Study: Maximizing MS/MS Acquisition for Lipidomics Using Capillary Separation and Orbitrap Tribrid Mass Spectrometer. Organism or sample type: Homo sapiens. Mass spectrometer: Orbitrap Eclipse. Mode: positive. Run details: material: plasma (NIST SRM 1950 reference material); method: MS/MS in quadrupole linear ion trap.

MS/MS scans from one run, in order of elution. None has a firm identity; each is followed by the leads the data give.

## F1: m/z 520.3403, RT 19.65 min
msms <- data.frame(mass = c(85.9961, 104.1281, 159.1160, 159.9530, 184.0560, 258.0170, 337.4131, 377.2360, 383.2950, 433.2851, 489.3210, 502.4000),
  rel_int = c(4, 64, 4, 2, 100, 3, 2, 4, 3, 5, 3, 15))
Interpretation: Ion formula probably C26H51NO7P+. This scan alone may not settle the call.

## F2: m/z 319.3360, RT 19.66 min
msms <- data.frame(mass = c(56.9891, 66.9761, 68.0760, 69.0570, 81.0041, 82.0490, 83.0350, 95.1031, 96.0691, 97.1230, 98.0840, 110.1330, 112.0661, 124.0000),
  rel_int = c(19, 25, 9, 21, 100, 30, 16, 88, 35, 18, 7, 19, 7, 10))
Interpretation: Ion formula C23H43+; adduct and structure open. This scan alone may not settle the call. Much of the strong signal is not assigned to this ion.

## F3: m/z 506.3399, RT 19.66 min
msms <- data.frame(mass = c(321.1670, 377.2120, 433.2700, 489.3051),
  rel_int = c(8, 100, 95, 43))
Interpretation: Ion formula probably C29H49NO4P+. This scan alone may not settle the call.

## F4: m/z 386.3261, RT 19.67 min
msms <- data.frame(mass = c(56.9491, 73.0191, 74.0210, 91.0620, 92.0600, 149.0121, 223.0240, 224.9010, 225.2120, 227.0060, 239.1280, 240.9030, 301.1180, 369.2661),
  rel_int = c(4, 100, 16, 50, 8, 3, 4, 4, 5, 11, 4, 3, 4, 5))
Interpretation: Ion formula probably C22H44NO4+. This scan alone may not settle the call. Much of the strong signal is not assigned to this ion.

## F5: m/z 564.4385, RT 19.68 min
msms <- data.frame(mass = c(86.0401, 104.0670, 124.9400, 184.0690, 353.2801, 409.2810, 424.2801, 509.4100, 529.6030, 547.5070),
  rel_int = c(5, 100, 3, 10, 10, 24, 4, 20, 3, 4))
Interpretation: Ion formula probably C30H63NO6P+.

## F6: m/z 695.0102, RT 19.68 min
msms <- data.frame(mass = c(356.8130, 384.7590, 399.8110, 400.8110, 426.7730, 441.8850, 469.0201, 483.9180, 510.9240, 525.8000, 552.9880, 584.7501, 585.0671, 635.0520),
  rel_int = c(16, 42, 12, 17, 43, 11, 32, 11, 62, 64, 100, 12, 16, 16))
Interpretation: Reads as inorganic or metal-containing ion.

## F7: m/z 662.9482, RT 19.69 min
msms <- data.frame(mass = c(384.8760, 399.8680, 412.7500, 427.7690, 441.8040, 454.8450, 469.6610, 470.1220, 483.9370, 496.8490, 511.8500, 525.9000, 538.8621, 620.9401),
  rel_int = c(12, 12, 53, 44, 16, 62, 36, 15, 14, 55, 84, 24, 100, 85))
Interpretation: Reads as inorganic or metal-containing ion.

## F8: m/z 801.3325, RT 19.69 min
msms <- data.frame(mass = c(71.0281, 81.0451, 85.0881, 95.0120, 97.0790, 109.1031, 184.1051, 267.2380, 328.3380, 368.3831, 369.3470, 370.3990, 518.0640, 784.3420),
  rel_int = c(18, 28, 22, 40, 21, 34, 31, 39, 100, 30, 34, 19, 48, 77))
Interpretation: No annotation.

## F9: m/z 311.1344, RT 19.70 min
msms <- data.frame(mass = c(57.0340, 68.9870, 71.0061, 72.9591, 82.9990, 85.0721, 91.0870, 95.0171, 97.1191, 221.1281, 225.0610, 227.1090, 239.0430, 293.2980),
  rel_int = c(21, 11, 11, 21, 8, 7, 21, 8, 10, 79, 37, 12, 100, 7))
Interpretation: Reads as siloxane background ion. This scan alone may not settle the call.

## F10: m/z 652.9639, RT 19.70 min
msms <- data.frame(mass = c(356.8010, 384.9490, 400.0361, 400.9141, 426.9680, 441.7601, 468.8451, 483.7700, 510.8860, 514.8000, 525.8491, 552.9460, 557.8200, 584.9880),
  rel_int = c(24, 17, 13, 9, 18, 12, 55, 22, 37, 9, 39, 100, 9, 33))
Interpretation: Reads as inorganic or metal-containing ion.

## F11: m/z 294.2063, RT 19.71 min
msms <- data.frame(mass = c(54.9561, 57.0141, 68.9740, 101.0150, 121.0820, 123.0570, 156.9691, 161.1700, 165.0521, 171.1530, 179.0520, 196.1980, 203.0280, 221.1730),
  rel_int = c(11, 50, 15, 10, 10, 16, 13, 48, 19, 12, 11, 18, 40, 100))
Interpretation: Ion formula probably C17H28NO3+. Much of the strong signal is not assigned to this ion.

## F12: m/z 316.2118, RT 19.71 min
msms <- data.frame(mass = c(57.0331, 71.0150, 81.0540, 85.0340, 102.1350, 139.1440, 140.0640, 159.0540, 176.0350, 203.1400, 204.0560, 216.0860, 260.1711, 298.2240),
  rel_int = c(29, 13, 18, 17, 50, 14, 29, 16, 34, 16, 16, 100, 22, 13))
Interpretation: Ion formula probably C16H30NO5+.

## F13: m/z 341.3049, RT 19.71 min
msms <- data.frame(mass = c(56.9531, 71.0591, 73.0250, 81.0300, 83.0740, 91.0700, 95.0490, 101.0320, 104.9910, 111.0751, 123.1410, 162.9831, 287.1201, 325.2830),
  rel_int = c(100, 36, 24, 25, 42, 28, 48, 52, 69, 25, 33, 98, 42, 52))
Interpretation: Ion formula C21H41O3+; adduct and structure open. This scan alone may not settle the call. Much of the strong signal is not assigned to this ion.

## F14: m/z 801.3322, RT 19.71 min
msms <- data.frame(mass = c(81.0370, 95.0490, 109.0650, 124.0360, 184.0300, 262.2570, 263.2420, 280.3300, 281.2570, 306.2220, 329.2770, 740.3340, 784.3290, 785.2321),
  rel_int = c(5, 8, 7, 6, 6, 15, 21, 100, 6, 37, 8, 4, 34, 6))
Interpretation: Unassigned.

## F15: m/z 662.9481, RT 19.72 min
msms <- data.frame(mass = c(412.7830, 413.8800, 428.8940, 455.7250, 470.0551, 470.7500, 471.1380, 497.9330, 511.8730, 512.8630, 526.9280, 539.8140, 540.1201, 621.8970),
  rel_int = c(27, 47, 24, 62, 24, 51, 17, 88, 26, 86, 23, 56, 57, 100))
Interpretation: Reads as inorganic or metal-containing ion.
